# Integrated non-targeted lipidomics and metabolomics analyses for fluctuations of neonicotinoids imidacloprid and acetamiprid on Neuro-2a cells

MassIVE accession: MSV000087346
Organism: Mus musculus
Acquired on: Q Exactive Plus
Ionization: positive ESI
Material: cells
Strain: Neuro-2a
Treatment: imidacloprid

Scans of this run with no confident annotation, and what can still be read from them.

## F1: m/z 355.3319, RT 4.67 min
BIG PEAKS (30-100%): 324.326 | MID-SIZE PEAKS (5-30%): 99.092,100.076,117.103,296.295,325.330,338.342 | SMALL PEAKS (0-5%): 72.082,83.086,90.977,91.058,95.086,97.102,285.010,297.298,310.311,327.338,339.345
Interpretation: Peaks explained: 296.295 C19H38NO+, 117.103 C5H13N2O+, 100.076 C5H10NO+, 99.092 C5H11N2+. Best ion formula, uncertain: C21H43N2O2+.

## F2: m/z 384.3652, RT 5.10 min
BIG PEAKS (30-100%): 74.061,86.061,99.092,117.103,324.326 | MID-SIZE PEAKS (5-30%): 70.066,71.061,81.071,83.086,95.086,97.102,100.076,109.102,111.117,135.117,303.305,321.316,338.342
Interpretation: Low-mass fragments fit 117.103 C5H13N2O+, 99.092 C5H11N2+, 74.061 C3H8NO+. No confident formula. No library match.

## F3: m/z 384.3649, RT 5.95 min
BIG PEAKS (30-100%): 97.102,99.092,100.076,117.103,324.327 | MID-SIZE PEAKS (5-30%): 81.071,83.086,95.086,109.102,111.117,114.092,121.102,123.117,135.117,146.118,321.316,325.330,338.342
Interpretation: Low-mass fragments fit 117.103 C5H13N2O+, 100.076 C5H10NO+, 99.092 C5H11N2+. No confident formula. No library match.
